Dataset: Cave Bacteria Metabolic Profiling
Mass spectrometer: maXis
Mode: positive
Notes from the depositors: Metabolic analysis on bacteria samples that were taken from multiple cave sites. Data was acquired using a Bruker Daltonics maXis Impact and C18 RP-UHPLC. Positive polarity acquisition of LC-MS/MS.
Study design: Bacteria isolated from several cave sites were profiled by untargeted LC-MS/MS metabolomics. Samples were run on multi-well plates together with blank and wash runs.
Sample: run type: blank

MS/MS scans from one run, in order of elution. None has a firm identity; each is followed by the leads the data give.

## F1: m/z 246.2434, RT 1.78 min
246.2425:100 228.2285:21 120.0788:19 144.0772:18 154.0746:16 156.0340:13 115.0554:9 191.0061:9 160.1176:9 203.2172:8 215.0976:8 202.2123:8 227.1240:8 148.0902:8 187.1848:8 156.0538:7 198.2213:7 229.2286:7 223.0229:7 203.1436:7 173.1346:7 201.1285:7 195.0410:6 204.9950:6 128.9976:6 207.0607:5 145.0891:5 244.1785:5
Ion formula probably C14H32NO2+. A better scan would help confirm this.

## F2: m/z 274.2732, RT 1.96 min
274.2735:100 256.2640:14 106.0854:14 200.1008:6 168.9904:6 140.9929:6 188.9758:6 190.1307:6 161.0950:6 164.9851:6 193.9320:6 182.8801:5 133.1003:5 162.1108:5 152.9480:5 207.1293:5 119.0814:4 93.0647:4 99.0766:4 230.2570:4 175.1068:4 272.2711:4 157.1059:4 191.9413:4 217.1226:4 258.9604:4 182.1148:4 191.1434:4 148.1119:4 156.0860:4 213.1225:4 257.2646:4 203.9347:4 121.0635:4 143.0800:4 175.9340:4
Ion formula probably C16H36NO2+.

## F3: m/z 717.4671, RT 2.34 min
195.0025:100[C3H9NaO6P+] 523.4670:22 524.4835:17 577.5150:17 401.2011:14 353.0117:11 225.2107:10 452.2680:10 196.0101:10 262.2274:10 266.2665:10 247.2385:9 365.1402:9 545.4522:9 390.2119:9 343.2191:9 123.1173:9[C9H15+] 328.1871:9 372.1589:8 556.7757:8 447.2220:8 464.9148:8 318.9905:8 283.1328:8 436.7870:8 567.3697:8 279.1964:7 328.1115:7 357.1432:7 313.2122:7 563.4706:7 325.1907:7 402.2003:7 471.7632:7 151.1564:7 197.0016:7
Ion formula probably C36H71NaO10P+.

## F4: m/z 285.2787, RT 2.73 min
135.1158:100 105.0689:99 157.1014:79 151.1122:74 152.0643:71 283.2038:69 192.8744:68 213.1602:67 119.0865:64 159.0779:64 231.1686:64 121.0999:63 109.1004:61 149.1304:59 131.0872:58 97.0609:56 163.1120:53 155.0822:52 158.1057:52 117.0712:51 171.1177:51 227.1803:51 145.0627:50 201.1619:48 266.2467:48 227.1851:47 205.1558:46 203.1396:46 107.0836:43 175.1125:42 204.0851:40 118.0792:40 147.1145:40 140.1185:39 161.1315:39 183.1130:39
Ion formula probably C18H37O2+. Some main peaks are unassigned, so the spectrum may be mixed.

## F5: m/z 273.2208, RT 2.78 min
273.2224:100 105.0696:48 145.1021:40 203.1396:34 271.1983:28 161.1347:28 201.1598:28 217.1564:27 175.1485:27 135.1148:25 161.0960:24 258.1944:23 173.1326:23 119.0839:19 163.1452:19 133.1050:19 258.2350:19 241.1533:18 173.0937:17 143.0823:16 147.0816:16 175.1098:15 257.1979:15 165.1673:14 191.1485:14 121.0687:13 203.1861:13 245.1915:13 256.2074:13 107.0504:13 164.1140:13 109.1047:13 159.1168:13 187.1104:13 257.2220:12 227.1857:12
The ion is C19H29O+. Some main peaks are unassigned, so the spectrum may be mixed.

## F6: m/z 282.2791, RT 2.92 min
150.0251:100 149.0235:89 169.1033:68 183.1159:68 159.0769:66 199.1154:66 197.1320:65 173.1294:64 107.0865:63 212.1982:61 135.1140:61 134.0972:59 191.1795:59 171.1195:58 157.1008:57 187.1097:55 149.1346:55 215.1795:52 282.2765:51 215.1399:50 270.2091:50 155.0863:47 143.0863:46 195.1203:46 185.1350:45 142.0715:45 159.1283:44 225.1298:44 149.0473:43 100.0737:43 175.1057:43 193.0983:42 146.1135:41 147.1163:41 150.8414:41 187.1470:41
Ion formula probably C18H36NO+. A better scan would help confirm this. Some main peaks are unassigned, so the spectrum may be mixed.

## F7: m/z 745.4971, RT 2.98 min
195.0025:100[C3H9NaO6P+] 552.5083:22 551.5007:21 603.5350:14[C37H72NaO4+] 745.4962:10[precursor] 357.2085:10 574.4734:10 123.1150:9 605.5623:8 414.2768:8 389.2479:8 293.2048:7 108.0813:7 196.0039:7 413.2705:7 175.1308:7 475.2398:7[C21H41NaO8P+] 118.0922:7 244.0885:7 327.2441:6 101.0932:6 294.2098:6 93.0705:6[C7H9+] 184.9046:6 279.2029:6 559.0948:6 433.2378:6 488.0222:6 117.0902:6[C6H13O2+] 252.1888:6 254.1117:6 284.8097:6 324.0230:6 364.3807:6 375.3267:6 225.2433:6
Ion formula probably C38H75NaO10P+.

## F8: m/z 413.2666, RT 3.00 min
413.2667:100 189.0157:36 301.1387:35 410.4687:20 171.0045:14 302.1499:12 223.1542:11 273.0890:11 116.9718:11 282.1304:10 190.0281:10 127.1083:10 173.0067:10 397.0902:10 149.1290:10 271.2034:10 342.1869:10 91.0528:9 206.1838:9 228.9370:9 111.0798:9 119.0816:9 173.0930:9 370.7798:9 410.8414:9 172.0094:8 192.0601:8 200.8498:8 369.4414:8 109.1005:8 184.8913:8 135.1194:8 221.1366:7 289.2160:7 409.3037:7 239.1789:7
Ion formula probably C24H38NaO4+.

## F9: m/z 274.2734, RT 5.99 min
274.2729:100[precursor] 256.2616:20[C16H34NO+ (loss of H2O)] 106.0868:13[C4H12NO2+] 257.2658:6 212.2343:5 102.0909:4[C5H12NO+] 187.1111:3 230.2480:3[C14H32NO+ (loss of C2H4O)] 258.2635:3 206.8660:2 109.0400:2 204.1588:2 173.0926:2 231.2515:2 143.0822:2 171.1198:2 256.1757:2 103.0975:2 188.9702:2 256.2996:2 153.0757:2 154.9283:2 192.9310:2 188.0967:2 249.9521:2 98.9697:2 162.1334:1 199.0307:1 191.1075:1 214.0898:1 258.0781:1 164.0806:1 193.9817:1 197.0306:1 260.8060:1 217.1253:1
C16H36NO2+; most likely C16H35NO2 as [M+H]+. No structure assigned. Estimated probability 0.74.
Candidates, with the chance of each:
- Palmitic acid, CCCCCCCCCCCCCCCC(=O)O as [M+NH4]+: 19%
- Lauryldiethanolamine, CCCCCCCCCCCCN(CCO)CCO as [M+H]+: 6%
- none of these: 75%

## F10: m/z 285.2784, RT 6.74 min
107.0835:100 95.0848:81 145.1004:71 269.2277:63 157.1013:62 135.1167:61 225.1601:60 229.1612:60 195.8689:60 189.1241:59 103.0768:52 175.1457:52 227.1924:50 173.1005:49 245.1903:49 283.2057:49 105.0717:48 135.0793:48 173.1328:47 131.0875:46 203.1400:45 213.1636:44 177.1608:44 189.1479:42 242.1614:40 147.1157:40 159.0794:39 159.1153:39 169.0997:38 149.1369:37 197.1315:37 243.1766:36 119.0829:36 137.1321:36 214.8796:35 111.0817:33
Ion formula probably C18H37O2+. A better scan would help confirm this. Some main peaks are unassigned, so the spectrum may be mixed.

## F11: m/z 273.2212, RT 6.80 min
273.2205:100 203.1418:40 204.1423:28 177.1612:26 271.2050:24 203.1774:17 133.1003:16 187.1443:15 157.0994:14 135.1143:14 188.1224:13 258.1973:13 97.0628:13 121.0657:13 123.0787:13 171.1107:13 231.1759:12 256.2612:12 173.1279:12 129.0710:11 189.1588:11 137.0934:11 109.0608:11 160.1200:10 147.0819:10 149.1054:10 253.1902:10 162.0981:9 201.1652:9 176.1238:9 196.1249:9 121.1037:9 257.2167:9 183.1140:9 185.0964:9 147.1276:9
Ion formula probably C19H29O+.

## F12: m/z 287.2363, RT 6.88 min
287.2361:100[precursor] 285.2213:81 161.0947:49[C11H13O+] 269.2278:14[C20H29+ (loss of H2O)] 259.2026:14 201.1612:13 133.1015:13[C10H13+] 162.0974:12 175.1089:12 227.1775:12[C17H23+ (loss of C3H8O)] 171.1154:11[C13H15+] 202.1671:11 145.1011:11[C11H13+] 173.1325:11[C13H17+] 231.1683:10 119.0833:10 147.1171:10[C11H15+] 109.1007:10[C8H13+] 135.0804:10[C9H11O+] 131.0865:10[C10H11+] 165.1279:10[C11H17O+] 189.1280:10[C13H17O+ (loss of C7H14)] 121.0994:9[C9H13+] 161.1326:9[C12H17+] 183.1187:9 203.1785:9[C15H23+ (loss of C5H8O)] 107.0855:8[C8H11+] 177.1276:8[C12H17O+] 123.0809:8[C8H11O+] 217.1588:8[C15H21O+ (loss of C5H10)] 143.0846:7[C11H11+] 157.1013:7[C12H13+] 117.0704:7[C9H9+] 185.1341:7[C14H17+] 137.1322:7[C10H17+] 202.1303:7
The ion is C20H31O+. Estimated probability 1.00.

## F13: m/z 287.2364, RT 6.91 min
287.2368:100[precursor] 285.2214:28 213.1626:25[C16H21+ (loss of C4H10O)] 171.1167:24[C13H15+] 147.1169:23[C11H15+] 269.2255:22[C20H29+ (loss of H2O)] 133.1001:20[C10H13+] 199.1455:19 95.0851:18[C7H11+] 161.1314:18[C12H17+] 185.1305:16[C14H17+] 143.0860:16[C11H11+] 119.0850:15[C9H11+] 135.1159:15[C10H15+] 131.0829:15 149.1302:13 147.0793:12[C10H11O+] 121.0992:12 137.1315:12[C10H17+] 157.1006:11[C12H13+] 161.0938:10 105.0695:10[C8H9+] 203.1796:10[C15H23+ (loss of C5H8O)] 197.1324:9 159.1180:9[C12H15+] 187.1490:9[C14H19+] 211.1502:8 123.1165:8[C9H15+] 217.1602:8[C15H21O+ (loss of C5H10)] 145.1002:8[C11H13+] 148.0901:8 173.1304:7 159.0806:7[C11H11O+] 225.1603:7 189.1250:7 107.0847:7[C8H11+]
The ion is C20H31O+. Estimated probability 1.00.

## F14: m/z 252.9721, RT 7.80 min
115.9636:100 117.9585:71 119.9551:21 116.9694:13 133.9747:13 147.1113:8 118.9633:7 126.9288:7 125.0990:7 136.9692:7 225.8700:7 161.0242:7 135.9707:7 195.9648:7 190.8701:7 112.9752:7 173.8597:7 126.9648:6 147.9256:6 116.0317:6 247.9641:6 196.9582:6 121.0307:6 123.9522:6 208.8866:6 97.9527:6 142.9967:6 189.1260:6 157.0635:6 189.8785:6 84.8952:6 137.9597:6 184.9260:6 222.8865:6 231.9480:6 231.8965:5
Fragments with one fitting formula: 142.9967 C5H3O5+. Candidate ion formulas, none certain: C9H5N2O3S2+ (52% of fragment height). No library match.

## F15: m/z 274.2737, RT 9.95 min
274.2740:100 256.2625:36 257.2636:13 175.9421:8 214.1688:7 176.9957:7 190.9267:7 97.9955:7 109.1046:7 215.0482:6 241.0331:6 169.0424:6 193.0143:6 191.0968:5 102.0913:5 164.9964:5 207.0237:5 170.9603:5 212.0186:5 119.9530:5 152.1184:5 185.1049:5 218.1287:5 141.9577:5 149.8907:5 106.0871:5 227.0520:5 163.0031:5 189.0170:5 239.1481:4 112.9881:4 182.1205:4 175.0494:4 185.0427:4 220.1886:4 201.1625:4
Ion formula probably C16H36NO2+.

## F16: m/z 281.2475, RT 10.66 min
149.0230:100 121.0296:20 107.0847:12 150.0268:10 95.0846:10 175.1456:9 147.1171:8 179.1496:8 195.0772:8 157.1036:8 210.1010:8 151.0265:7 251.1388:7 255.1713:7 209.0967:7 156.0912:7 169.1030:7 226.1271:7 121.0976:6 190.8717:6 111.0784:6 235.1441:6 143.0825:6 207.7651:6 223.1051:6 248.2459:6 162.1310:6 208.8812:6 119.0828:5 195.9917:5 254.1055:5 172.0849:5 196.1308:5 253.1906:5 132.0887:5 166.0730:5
Ion formula probably C18H33O2+. Some main peaks are unassigned, so the spectrum may be mixed.
